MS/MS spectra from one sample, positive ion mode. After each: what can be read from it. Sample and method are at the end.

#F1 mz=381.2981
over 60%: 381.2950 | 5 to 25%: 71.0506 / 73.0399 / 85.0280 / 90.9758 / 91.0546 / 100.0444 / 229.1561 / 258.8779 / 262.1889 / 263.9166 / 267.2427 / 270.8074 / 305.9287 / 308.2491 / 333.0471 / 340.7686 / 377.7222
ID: Small ions: 91.0546 C7H7+, 85.0280 C4H5O2+, 73.0399 C2H5N2O+. Formula: undetermined. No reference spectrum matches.

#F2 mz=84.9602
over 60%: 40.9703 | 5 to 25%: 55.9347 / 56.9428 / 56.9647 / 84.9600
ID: Likely inorganic or metal-containing ion.

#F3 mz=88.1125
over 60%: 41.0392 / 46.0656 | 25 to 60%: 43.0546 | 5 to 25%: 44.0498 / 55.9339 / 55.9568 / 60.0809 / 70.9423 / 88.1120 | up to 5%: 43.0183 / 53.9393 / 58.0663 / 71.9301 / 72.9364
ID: Ion C5H14N+, likely [M+H]+ of C5H13N; structure open. Class: Organonitrogen compounds.
Fragment ions: 41.0392: C3H5+ (loss of C2H9N); 43.0546: C3H7+ (loss of C2H7N); 44.0498: C2H6N+ (loss of C3H8); 46.0656: C2H8N+ (loss of C3H6); 60.0809: C3H10N+ (loss of C2H4); 88.1120: C5H14N+ precursor
Candidates for C5H13N [M+H]+, with the chance of each: 16% N-ethylpropan-1-amine, CCCNCC; 8% N,N-dimethylpropan-1-amine, CCCN(C)C; 4% N-ethylpropan-2-amine, CCNC(C)C; 3% methanidyl-methyl-propan-2-ylazanium, [CH2-][NH+](C)C(C)C; 69% none of these

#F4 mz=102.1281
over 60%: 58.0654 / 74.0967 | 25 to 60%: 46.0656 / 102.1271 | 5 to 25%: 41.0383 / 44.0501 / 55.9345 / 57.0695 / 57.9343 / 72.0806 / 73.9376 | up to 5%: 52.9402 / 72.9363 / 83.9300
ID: [M+H]+ of C6H15N, probably Triethylamine, CCN(CC)CC. Class: Organonitrogen compounds.
Fragment ions: 41.0383: C3H5+ (loss of C3H11N); 44.0501: C2H6N+ (loss of C4H10); 46.0656: C2H8N+ (loss of C4H8); 57.0695: C4H9+ (loss of C2H7N); 58.0654: C3H8N+ (loss of C3H8); 72.0806: C4H10N+ (loss of C2H6); 74.0967: C4H12N+ (loss of C2H4); 102.1271: C6H16N+ precursor
Candidates for C6H15N [M+H]+, with the chance of each: 80% Triethylamine, CCN(CC)CC; 20% none of these

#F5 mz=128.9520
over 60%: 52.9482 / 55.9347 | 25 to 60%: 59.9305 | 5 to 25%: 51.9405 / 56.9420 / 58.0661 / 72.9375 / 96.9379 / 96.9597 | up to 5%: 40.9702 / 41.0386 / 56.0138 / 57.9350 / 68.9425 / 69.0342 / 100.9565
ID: Likely inorganic or metal-containing ion.

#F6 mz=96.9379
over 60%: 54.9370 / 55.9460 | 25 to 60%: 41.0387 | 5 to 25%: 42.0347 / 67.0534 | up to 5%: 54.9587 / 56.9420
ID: Likely inorganic or metal-containing ion.

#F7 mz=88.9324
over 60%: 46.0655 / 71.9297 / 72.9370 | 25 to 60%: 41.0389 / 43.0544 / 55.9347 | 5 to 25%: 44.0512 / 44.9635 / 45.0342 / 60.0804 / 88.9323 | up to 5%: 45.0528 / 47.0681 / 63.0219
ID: Reads as iron adduct ion (FeHO2+).

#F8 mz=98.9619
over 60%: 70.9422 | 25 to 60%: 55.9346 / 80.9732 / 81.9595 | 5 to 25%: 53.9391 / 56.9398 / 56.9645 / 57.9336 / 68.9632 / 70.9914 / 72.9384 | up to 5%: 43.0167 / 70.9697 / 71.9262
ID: Likely inorganic or metal-containing ion.

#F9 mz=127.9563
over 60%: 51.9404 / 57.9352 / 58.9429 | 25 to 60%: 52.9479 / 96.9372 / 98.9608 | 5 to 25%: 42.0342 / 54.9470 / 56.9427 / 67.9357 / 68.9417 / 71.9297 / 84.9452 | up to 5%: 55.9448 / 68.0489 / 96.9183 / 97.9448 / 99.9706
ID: Likely inorganic or metal-containing ion.

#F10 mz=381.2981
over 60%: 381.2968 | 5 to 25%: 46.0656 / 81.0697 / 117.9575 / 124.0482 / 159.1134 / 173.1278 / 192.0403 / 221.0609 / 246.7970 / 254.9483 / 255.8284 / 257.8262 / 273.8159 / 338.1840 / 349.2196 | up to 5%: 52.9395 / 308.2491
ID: Small ions: 81.0697 C6H9+, 46.0656 C2H8N+. Formula: undetermined. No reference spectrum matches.

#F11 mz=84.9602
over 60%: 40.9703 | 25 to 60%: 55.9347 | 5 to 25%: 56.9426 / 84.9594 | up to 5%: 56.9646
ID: Likely inorganic or metal-containing ion.

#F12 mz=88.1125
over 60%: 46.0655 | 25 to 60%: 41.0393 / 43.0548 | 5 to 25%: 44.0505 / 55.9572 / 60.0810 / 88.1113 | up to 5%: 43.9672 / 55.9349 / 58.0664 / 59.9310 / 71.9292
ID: Ion C5H14N+, likely [M+H]+ of C5H13N; structure open. Class: Organonitrogen compounds.
Fragment ions: 41.0393: C3H5+ (loss of C2H9N); 43.0548: C3H7+ (loss of C2H7N); 46.0655: C2H8N+ (loss of C3H6); 60.0810: C3H10N+ (loss of C2H4); 88.1113: C5H14N+ precursor
Candidates for C5H13N [M+H]+, with the chance of each: 16% N-ethylpropan-1-amine, CCCNCC; 8% N,N-dimethylpropan-1-amine, CCCN(C)C; 4% N-ethylpropan-2-amine, CCNC(C)C; 3% methanidyl-methyl-propan-2-ylazanium, [CH2-][NH+](C)C(C)C; 69% none of these

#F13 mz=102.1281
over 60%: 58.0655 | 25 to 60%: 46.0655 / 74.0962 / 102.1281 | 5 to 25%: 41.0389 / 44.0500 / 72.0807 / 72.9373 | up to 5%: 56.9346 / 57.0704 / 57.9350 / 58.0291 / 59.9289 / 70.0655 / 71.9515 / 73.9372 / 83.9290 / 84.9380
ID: [M+H]+ of C6H15N, probably Triethylamine, CCN(CC)CC. Class: Organonitrogen compounds.
Fragment ions: 41.0389: C3H5+ (loss of C3H11N); 44.0500: C2H6N+ (loss of C4H10); 46.0655: C2H8N+ (loss of C4H8); 58.0655: C3H8N+ (loss of C3H8); 72.0807: C4H10N+ (loss of C2H6); 74.0962: C4H12N+ (loss of C2H4); 102.1281: C6H16N+ precursor
Candidates for C6H15N [M+H]+, with the chance of each: 80% Triethylamine, CCN(CC)CC; 20% none of these

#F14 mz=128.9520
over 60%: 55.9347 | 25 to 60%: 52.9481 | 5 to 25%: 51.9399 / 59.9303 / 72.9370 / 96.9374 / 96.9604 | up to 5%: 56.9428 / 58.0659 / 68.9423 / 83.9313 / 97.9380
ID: Likely inorganic or metal-containing ion.

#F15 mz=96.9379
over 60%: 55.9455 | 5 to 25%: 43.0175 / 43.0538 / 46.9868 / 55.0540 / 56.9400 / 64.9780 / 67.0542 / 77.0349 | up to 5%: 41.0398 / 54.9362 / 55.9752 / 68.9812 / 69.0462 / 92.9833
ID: Likely inorganic or metal-containing ion.

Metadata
Sample origin: Homo sapiens
Acquired on: 6545 Q-TOF LC/MS
Study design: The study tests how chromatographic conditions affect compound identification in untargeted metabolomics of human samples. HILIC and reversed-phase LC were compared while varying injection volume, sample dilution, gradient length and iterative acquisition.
Dose: 10 uL injection
Data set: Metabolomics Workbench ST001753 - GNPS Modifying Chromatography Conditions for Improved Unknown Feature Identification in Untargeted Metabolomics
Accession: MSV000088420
